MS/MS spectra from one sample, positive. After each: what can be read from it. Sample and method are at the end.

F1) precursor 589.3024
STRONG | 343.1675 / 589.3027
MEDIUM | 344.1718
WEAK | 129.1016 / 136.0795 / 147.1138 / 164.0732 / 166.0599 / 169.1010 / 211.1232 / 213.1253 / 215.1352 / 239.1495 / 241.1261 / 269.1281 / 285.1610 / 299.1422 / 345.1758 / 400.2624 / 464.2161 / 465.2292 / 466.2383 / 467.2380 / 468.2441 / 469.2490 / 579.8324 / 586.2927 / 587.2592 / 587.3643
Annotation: [M+H]+ of C33H40N4O6; best candidate, uncertain: C=CC1=C(C)C(CC2=NC(=Cc3[nH]c(CC4NC(=O)C(C)=C4CC)c(C)c3CCC(=O)O)C(CCC(=O)O)=C2C)NC1=O. Likely class: Tetrapyrroles and derivatives. (p = 0.53). It comes off at 4.1 min.
Ranked candidates for C33H40N4O6 [M+H]+: 53% C=CC1=C(C)C(CC2=NC(=Cc3[nH]c(CC4NC(=O)C(C)=C4CC)c(C)c3CCC(=O)O)C(CCC(=O)O)=C2C)NC1=O | 47% other
Peaks: 589.3027 precursor | 467.2380 C30H31N2O3+ (C3H10N2O3 lost) | 343.1675 C19H23N2O4+ | 213.1253 C10H17N2O3+

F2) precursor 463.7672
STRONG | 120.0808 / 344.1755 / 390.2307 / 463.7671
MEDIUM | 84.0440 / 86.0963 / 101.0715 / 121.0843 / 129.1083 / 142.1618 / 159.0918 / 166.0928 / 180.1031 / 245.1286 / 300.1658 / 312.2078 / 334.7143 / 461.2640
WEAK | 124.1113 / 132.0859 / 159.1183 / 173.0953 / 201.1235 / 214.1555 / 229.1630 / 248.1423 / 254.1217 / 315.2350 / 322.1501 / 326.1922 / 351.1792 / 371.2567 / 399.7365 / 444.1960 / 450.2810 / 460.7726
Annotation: Fragments with one fitting formula: 159.1183 C12H15+, 101.0715 C4H9N2O+, 86.0963 C5H12N+. Often a marker: 86.0963 (leucine or isoleucine immonium); isomers are possible. Formula: undetermined. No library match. It comes off at 3.8 min.

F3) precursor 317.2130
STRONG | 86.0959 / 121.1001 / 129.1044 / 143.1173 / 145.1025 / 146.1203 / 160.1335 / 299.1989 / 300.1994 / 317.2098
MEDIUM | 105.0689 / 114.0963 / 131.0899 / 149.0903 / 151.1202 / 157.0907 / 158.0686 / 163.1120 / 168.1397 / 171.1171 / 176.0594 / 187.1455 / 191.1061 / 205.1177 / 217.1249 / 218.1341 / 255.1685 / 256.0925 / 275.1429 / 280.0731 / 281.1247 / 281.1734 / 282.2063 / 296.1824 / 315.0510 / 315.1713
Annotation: Fragments with one fitting formula: 145.1025 C11H13+, 129.1044 C6H13N2O+, 86.0959 C5H12N+. Often a marker: 86.0959 (leucine or isoleucine immonium); isomers are possible. Formula: undetermined. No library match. It comes off at 3.4 min.

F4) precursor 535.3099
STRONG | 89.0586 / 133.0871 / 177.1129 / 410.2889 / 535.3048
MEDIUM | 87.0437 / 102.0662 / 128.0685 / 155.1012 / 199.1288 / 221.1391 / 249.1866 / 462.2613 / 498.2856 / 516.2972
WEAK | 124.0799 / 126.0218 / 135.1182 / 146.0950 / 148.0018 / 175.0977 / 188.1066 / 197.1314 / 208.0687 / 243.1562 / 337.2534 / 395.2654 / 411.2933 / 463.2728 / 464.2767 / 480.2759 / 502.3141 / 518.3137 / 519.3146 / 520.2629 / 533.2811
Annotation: Fragments with one fitting formula: 135.1182 C10H15+, 89.0586 C4H9O2+, 87.0437 C4H7O2+. Often a marker: 89.0586 (polyethylene glycol unit); isomers are possible. Formula: undetermined. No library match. It comes off at 4.6 min.

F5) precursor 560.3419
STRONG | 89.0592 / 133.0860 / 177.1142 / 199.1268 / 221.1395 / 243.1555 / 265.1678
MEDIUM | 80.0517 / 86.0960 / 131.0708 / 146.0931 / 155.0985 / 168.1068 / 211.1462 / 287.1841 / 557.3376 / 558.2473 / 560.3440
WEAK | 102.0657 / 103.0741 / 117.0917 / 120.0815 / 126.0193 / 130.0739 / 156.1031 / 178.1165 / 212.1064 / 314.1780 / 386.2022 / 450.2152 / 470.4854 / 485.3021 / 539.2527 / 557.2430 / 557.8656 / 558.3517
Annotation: Fragments with one fitting formula: 126.0193 C5H4NO3+, 120.0815 C8H10N+, 89.0592 C4H9O2+, 86.0960 C5H12N+. Often a marker: 89.0592 (polyethylene glycol unit), 86.0960 (leucine or isoleucine immonium); isomers are possible. Formula: undetermined. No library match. It comes off at 4.1 min.

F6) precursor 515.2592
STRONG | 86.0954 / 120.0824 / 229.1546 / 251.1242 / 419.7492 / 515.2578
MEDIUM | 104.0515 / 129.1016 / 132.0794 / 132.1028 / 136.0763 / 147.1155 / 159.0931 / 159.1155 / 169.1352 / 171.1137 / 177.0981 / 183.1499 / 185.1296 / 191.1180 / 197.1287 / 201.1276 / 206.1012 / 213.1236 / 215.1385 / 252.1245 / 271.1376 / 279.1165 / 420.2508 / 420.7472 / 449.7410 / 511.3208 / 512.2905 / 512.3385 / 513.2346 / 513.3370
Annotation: Fragments with one fitting formula: 120.0824 C8H10N+, 86.0954 C5H12N+. Often a marker: 120.0824 (phenylalanine immonium), 86.0954 (leucine or isoleucine immonium); isomers are possible. Formula: undetermined. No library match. It comes off at 3.0 min.

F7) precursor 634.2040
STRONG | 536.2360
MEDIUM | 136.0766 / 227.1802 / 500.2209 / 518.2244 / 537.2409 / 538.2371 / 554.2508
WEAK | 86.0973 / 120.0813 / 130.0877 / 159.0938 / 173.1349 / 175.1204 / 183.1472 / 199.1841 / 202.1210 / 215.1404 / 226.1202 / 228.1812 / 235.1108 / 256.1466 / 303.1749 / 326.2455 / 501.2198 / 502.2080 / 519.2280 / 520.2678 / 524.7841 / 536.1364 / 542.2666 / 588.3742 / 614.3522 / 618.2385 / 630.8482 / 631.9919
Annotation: Mass differences fit SO3 to 554.2508. Fragments with one fitting formula: 86.0973 C5H12N+. Formula: undetermined. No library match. It comes off at 3.9 min.

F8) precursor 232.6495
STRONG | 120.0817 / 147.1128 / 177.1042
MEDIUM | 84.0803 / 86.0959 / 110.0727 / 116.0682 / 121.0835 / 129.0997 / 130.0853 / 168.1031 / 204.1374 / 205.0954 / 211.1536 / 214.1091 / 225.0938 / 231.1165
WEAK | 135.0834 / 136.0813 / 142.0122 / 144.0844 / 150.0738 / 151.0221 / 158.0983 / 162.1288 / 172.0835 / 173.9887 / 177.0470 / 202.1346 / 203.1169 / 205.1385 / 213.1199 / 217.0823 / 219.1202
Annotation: Formula: undetermined. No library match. It comes off at 2.3 min.

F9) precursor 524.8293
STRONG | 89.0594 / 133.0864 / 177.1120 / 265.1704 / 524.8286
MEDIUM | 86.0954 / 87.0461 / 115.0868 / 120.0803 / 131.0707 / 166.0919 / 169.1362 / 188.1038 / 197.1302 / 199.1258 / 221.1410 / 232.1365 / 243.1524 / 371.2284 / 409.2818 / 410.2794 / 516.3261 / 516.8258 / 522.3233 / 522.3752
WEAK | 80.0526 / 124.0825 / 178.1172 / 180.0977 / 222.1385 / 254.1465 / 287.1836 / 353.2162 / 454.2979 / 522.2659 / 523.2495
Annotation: Fragments with one fitting formula: 115.0868 C5H11N2O+, 89.0594 C4H9O2+, 86.0954 C5H12N+. Often a marker: 89.0594 (polyethylene glycol unit), 86.0954 (leucine or isoleucine immonium); isomers are possible. Formula: undetermined. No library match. It comes off at 4.0 min.

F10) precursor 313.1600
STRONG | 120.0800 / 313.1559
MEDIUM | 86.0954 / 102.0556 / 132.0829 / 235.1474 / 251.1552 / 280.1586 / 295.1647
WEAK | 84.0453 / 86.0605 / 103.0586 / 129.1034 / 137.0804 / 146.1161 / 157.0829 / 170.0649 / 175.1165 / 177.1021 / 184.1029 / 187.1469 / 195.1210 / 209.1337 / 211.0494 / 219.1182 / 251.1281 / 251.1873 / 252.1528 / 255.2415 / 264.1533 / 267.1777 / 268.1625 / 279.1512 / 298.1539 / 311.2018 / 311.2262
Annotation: Fragments with one fitting formula: 102.0556 C4H8NO2+, 86.0954 C5H12N+, 86.0605 C4H8NO+, 84.0453 C4H6NO+. Formula: undetermined. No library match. It comes off at 2.9 min.

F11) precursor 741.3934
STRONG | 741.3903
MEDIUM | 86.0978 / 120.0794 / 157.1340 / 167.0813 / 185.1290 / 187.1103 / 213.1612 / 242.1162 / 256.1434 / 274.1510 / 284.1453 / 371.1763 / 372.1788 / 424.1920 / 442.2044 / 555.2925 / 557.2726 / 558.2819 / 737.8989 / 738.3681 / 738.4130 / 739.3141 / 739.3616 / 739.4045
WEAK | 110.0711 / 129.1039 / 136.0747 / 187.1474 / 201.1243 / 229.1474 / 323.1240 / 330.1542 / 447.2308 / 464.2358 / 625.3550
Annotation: Ion C36H53N8O9+, likely [M+H]+ of C36H52N8O9; structure open. A better scan would help confirm this. (p = 0.79). It comes off at 3.4 min.
Peaks: 741.3903 precursor | 558.2819 C29H40N3O8+ (C7H13N5O lost) | 213.1612 C11H21N2O2+ | 201.1243 C9H17N2O3+ | 187.1474 C14H19+ | 187.1103 C8H15N2O3+ | 185.1290 C9H17N2O2+ | 157.1340 C8H17N2O+ | 129.1039 C6H13N2O+ | 110.0711 C5H8N3+ | 86.0978 C5H12N+

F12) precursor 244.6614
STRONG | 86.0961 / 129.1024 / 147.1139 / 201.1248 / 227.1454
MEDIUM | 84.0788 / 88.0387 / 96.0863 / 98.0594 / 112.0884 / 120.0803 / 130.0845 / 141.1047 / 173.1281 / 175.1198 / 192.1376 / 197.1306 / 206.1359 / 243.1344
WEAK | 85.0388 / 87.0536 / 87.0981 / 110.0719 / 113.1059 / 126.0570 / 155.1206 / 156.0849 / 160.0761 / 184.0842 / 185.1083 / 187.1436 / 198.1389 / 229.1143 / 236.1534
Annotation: Formula: undetermined. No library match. It comes off at 2.1 min.

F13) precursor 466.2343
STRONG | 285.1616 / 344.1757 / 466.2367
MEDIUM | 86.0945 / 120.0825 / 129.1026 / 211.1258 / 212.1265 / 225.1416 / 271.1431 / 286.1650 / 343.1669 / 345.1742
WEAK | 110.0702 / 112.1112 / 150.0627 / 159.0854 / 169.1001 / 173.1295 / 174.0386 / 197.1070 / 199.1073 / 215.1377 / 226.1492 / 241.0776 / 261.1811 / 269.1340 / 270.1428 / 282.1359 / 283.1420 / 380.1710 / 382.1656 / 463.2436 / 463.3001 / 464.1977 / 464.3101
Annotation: Fragments with one fitting formula: 112.1112 C7H14N+. Tentative formulas, best first: C26H32N3O5+ (score 0.29, explains 84%). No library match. It comes off at 3.7 min.

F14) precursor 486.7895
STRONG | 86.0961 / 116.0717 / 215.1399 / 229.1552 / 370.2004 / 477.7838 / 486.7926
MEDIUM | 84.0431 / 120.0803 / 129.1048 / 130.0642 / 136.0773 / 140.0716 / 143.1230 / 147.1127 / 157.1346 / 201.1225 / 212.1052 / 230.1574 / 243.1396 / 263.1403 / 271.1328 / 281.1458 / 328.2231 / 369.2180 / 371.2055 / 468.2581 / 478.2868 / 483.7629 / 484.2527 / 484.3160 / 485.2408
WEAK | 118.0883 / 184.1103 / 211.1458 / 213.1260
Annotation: Fragments with one fitting formula: 147.1127 C6H15N2O2+, 118.0883 C5H12NO2+, 116.0717 C5H10NO2+, 86.0961 C5H12N+. Often a marker: 86.0961 (leucine or isoleucine immonium); isomers are possible. Formula: undetermined. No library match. It comes off at 3.1 min.

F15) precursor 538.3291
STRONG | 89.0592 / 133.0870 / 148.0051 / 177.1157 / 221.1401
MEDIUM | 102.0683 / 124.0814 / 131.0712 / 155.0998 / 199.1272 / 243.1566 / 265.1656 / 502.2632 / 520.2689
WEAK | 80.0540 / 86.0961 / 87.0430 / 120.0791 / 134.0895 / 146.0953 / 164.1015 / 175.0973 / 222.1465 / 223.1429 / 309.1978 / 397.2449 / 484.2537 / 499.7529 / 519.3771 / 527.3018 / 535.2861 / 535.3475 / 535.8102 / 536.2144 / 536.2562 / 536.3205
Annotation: Fragments with one fitting formula: 89.0592 C4H9O2+, 87.0430 C4H7O2+, 86.0961 C5H12N+. Often a marker: 89.0592 (polyethylene glycol unit); isomers are possible. Formula: undetermined. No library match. It comes off at 4.0 min.

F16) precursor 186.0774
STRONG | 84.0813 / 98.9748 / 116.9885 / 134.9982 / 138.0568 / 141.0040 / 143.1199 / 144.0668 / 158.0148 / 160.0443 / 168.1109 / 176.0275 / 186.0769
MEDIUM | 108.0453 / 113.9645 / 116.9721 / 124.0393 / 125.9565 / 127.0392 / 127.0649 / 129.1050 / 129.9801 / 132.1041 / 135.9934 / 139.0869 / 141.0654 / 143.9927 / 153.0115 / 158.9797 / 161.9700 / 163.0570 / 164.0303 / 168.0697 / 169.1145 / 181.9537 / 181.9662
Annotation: Ion formula probably C8H12NO4+. A better scan would help confirm this. Some main peaks are unassigned, so the spectrum may be mixed. It comes off at 1.0 min.

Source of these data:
Sample origin: Mus musculus
Acquired on: maXis
Sample metadata: extract: ethanol-water (9:1); treatment: high-fat diet; strain: C57Bl/6; antibiotics: none; health: NASH, obese, no b or t cells; method: reverse phase C18, ESI positive, maXis Impact HD; time: 6 months; material: feces
Dataset: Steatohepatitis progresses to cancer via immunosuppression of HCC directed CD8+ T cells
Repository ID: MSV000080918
